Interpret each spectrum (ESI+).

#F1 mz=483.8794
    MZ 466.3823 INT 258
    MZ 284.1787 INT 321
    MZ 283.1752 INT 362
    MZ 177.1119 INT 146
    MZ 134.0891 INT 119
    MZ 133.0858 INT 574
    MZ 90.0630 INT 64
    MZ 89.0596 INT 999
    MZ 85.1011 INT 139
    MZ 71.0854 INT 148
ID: Fragments with one fitting formula: 89.0596 C4H9O2+, 85.1011 C6H13+, 71.0854 C5H11+. Commonly read as 89.0596 (polyethylene glycol unit), though other structures fit. No confident formula. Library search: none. The spectrum may be mixed. Observed at 761 s. Collision energy 35.

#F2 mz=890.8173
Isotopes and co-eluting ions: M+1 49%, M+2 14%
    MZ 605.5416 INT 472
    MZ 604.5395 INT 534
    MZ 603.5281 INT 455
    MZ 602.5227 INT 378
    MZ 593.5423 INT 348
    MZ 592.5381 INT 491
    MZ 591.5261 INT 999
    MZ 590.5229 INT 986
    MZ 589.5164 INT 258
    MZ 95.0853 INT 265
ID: Composition C56H108NO6+; not identified further. Observed at 763 s. Collision energy 35.

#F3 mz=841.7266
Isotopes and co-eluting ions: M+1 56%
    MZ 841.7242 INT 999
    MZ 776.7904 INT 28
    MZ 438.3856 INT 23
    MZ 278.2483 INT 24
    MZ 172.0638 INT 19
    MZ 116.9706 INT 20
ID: Ion formula probably C54H97O6+. This scan alone may not settle the call. Observed at 763 s. Collision energy 35.

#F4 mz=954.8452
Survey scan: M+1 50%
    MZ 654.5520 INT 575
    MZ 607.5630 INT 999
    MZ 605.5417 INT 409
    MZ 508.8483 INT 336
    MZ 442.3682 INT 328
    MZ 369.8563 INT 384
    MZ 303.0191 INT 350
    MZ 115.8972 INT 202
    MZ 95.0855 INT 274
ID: Composition C61H112NO6+; not identified further. This scan alone may not settle the call. Observed at 763 s. Collision energy 35.

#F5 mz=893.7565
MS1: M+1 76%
    MZ 893.7565 INT 999 (precursor)
    MZ 623.5023 INT 17 (C39H68NaO4+)
    MZ 611.5016 INT 28
    MZ 603.5324 INT 15
    MZ 589.5166 INT 21
    MZ 513.5242 INT 14 (C33H69O3+)
    MZ 312.9951 INT 13
    MZ 259.0692 INT 14
    MZ 247.2436 INT 13
    MZ 95.0855 INT 16 (C7H11+)
ID: Ion formula probably C56H102NaO6+. Likely class: Glycerolipids. Observed at 763 s. Collision energy 35.

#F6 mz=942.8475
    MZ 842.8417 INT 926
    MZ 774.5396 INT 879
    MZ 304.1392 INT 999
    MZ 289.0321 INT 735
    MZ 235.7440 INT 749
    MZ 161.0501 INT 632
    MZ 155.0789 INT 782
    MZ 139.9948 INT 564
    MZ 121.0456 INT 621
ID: Ion formula probably C60H112NO6+. This scan alone may not settle the call. Much of the strong signal is not assigned to this ion. Observed at 764 s. Collision energy 35.

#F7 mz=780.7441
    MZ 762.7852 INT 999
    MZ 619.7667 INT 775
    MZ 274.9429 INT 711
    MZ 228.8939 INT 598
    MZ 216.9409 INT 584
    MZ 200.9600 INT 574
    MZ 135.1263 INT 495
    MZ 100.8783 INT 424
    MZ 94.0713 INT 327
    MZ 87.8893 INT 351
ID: Ion formula probably C49H98NO5+. Much of the strong signal is not assigned to this ion. Observed at 764 s. Collision energy 35.

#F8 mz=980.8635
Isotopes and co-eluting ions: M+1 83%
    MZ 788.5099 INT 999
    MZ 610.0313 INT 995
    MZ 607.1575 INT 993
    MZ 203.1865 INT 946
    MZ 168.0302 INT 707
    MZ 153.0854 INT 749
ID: Ion formula probably C63H114NO6+. Much of the strong signal is not assigned to this ion. Observed at 765 s. Collision energy 35.

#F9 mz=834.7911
    MZ 817.5912 INT 332
    MZ 789.7443 INT 145
    MZ 771.7355 INT 174
    MZ 635.3815 INT 227
    MZ 315.2891 INT 163 (C19H39O3+)
    MZ 227.2008 INT 209 (C14H27O2+)
    MZ 177.1122 INT 431
    MZ 133.0857 INT 999
    MZ 117.0910 INT 157 (C6H13O2+)
    MZ 89.0595 INT 909
ID: Ion formula probably C53H104NO5+. Observed at 765 s. Collision energy 35.

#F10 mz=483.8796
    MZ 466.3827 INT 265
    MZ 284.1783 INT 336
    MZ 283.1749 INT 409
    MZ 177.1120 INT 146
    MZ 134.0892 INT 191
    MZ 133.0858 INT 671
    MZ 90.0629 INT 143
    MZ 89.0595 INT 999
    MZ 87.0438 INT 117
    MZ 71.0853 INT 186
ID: Fragments with one fitting formula: 89.0595 C4H9O2+, 87.0438 C4H7O2+, 71.0853 C5H11+. Commonly read as 89.0595 (polyethylene glycol unit), though other structures fit. No confident formula. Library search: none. The spectrum may be mixed. Observed at 765 s. Collision energy 35.

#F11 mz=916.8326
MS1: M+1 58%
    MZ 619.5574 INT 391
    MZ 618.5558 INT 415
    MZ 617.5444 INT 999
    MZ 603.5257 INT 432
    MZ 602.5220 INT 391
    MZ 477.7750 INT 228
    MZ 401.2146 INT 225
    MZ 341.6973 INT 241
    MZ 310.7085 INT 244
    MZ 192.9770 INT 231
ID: Composition C58H110NO6+; not identified further. Observed at 766 s. Collision energy 35.

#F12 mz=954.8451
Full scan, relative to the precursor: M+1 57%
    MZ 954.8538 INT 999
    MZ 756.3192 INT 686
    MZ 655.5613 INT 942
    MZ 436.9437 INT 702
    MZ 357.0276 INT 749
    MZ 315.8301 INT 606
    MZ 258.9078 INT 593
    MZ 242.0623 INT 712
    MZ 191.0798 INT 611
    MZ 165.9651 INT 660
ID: Composition C61H112NO6+; not identified further. This scan alone may not settle the call. Observed at 766 s. Collision energy 35.

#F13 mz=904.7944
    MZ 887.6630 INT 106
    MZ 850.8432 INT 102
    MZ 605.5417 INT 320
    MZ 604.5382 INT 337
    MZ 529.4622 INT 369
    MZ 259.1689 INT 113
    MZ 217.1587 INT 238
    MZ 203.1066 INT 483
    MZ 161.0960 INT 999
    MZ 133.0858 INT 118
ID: No confident formula. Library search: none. The spectrum may be mixed. Observed at 767 s. Collision energy 35.

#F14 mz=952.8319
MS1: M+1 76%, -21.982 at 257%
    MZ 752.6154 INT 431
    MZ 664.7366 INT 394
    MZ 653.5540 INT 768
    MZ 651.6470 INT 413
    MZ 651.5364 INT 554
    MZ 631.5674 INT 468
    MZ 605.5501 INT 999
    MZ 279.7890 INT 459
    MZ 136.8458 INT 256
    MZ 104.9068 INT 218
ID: Ion C61H110NO6+, likely [M+NH4]+ of C61H106O6; structure open. Observed at 767 s. Collision energy 35.

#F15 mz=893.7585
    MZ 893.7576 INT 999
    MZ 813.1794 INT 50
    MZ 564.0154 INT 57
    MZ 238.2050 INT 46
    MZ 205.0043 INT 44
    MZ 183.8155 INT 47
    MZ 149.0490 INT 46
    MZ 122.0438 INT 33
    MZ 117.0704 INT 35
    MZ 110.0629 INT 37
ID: Composition C56H102NaO6+; not identified further. This scan alone may not settle the call. Observed at 768 s. Collision energy 35.

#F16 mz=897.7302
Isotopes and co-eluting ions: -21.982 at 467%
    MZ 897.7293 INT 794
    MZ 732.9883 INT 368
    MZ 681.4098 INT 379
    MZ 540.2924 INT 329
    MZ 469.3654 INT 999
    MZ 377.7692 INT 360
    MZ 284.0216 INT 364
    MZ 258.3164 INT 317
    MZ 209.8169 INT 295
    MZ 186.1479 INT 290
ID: Ion formula probably C55H102KO6+. Another ion of the same compound would help confirm this. Much of the strong signal is not assigned to this ion. Observed at 768 s. Collision energy 35.

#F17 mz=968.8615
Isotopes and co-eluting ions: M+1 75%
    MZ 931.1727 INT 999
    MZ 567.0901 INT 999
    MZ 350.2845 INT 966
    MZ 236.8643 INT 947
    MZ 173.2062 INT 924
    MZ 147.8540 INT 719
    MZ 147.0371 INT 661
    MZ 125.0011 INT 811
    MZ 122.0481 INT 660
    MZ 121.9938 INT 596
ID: Ion formula probably C62H114NO6+. This scan alone may not settle the call. Much of the strong signal is not assigned to this ion. Observed at 768 s. Collision energy 35.

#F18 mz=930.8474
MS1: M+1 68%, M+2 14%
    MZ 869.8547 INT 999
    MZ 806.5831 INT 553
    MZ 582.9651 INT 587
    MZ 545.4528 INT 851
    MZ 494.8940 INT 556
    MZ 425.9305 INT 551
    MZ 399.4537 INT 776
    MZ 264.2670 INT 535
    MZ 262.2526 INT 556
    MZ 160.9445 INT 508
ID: Ion formula probably C59H112NO6+. Much of the strong signal is not assigned to this ion. Observed at 769 s. Collision energy 35.

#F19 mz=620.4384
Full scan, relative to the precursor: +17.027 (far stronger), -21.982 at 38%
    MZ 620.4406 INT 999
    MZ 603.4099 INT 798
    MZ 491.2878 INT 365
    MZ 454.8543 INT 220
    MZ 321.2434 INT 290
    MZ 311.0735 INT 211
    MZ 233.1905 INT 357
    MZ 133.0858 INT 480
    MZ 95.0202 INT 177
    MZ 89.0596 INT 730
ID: Neutral losses: NH3 to 603.4099. Fragments with one fitting formula: 89.0596 C4H9O2+. Commonly read as 89.0596 (polyethylene glycol unit), though other structures fit. No confident formula. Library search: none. Observed at 769 s. Collision energy 35.

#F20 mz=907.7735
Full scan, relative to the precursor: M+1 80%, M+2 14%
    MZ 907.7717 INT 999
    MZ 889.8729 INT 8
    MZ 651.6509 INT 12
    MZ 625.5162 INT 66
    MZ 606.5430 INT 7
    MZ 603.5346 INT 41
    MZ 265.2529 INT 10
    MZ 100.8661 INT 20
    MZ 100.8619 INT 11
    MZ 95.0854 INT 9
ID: Ion formula probably C59H103O6+. This scan alone may not settle the call. Observed at 769 s. Collision energy 35.

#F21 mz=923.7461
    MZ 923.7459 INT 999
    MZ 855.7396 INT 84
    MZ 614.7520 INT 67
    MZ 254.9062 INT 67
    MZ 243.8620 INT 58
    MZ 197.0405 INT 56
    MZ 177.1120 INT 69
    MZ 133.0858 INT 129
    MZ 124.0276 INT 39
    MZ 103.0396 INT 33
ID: Composition C57H104KO6+; not identified further. Another ion of the same compound would help confirm this. The spectrum may be mixed. Observed at 770 s. Collision energy 35.

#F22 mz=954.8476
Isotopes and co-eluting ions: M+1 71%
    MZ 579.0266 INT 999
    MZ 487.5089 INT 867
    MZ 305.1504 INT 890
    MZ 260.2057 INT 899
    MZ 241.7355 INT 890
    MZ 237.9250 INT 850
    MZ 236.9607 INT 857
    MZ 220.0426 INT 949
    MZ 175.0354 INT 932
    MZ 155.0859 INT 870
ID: Ion formula probably C61H112NO6+. This scan alone may not settle the call. Much of the strong signal is not assigned to this ion. Observed at 770 s. Collision energy 35.

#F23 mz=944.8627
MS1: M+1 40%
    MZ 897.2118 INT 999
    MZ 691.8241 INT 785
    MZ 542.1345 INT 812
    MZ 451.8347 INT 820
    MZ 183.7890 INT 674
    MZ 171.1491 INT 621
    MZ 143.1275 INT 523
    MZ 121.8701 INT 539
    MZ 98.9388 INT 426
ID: Ion formula probably C60H114NO6+. This scan alone may not settle the call. Much of the strong signal is not assigned to this ion. Observed at 770 s. Collision energy 35.

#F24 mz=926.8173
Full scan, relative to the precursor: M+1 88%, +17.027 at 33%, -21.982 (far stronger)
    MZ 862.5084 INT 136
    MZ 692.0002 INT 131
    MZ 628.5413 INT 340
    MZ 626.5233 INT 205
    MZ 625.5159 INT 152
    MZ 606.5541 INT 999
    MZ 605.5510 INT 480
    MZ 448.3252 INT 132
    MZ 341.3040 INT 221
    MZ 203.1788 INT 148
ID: Composition C59H108NO6+; not identified further. Observed at 771 s. Collision energy 35.

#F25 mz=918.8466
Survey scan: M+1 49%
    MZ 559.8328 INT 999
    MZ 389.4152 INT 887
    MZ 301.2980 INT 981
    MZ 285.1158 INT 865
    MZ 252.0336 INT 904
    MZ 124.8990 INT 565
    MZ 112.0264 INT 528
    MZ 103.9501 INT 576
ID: Ion formula probably C58H112NO6+. This scan alone may not settle the call. Much of the strong signal is not assigned to this ion. Observed at 771 s. Collision energy 35.

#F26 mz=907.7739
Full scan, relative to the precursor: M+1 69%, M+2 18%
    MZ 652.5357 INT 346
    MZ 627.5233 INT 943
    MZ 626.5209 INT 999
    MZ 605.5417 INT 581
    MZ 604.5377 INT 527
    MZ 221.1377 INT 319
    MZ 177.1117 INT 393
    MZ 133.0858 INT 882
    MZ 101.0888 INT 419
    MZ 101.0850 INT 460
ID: Composition C57H104NaO6+; not identified further. Another ion of the same compound would help confirm this. Much of the strong signal is not assigned to this ion. Observed at 771 s. Collision energy 35.

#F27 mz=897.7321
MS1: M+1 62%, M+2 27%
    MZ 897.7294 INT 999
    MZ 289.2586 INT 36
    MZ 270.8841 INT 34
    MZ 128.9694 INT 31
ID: Composition C55H102KO6+; not identified further. Another ion of the same compound would help confirm this. Observed at 771 s. Collision energy 35.

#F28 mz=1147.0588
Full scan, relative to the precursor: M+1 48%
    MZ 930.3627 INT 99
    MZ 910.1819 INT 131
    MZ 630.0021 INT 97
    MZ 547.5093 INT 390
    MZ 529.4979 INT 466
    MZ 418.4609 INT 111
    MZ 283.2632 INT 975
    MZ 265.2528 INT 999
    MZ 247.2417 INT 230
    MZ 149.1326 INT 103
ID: Fragments with one fitting formula: 149.1326 C11H17+. No confident formula. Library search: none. Observed at 771 s. Collision energy 35.

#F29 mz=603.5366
    MZ 603.5356 INT 999 (precursor)
    MZ 278.1194 INT 61
    MZ 265.2532 INT 137 (C18H33O+)
    MZ 133.0858 INT 90
    MZ 121.1009 INT 93 (C9H13+)
    MZ 97.1012 INT 63 (C7H13+)
    MZ 95.0855 INT 80 (C7H11+)
    MZ 89.0597 INT 78
    MZ 83.0856 INT 67 (C6H11+)
    MZ 81.0698 INT 97 (C6H9+)
ID: Ion formula probably C39H71O4+. Observed at 772 s. Collision energy 35.

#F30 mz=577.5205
    MZ 577.5193 INT 999 (precursor)
    MZ 560.3867 INT 132
    MZ 177.1123 INT 135
    MZ 133.0857 INT 253
    MZ 95.0853 INT 125 (C7H11+)
    MZ 89.0596 INT 539
    MZ 87.0440 INT 86 (C4H7O2+)
    MZ 83.0853 INT 161 (C6H11+)
    MZ 81.0698 INT 108 (C6H9+)
    MZ 73.0282 INT 169 (C3H5O2+)
ID: Ion C37H69O4+, likely [M+H-H2O]+ of C37H70O5; structure open. Likely class: Glycerolipids. The spectrum may be mixed. Observed at 772 s. Collision energy 35.

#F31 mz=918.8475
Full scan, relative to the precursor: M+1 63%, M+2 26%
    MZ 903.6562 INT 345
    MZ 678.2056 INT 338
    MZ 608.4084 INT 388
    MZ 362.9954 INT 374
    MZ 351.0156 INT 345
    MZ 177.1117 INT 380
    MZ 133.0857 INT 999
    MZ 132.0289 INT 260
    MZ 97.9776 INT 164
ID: Ion formula probably C58H112NO6+. Observed at 772 s. Collision energy 35.

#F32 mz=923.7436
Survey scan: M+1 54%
    MZ 923.7467 INT 999 (precursor)
    MZ 855.7404 INT 528 (C55H99O6+)
    MZ 726.3458 INT 46
    MZ 684.4693 INT 50
    MZ 671.4232 INT 47
    MZ 633.6190 INT 53 (C42H81O3+)
    MZ 610.5259 INT 57
    MZ 392.4363 INT 52
    MZ 177.1122 INT 84
    MZ 133.0858 INT 218
ID: Ion formula probably C57H104KO6+. Observed at 773 s. Collision energy 35.

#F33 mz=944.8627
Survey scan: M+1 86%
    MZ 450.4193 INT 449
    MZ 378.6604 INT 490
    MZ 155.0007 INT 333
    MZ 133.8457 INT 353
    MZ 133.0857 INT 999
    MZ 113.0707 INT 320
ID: Composition C60H114NO6+; not identified further. This scan alone may not settle the call. Much of the strong signal is not assigned to this ion. Observed at 773 s. Collision energy 35.

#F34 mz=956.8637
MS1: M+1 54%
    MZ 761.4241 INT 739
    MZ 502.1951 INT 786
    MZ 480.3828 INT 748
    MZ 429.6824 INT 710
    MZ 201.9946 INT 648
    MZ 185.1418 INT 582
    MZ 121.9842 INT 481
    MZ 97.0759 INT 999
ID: Ion formula probably C61H114NO6+. Much of the strong signal is not assigned to this ion. Observed at 774 s. Collision energy 35.

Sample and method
Source: Homo sapiens
Mass spectrometer: Obitrap ID-X Tribrid
Decomposition stage: Skeletonised
Clinical group: deceased body donor
Method: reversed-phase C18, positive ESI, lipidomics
Material: tibial bone
Time: 834 days post-mortem
Data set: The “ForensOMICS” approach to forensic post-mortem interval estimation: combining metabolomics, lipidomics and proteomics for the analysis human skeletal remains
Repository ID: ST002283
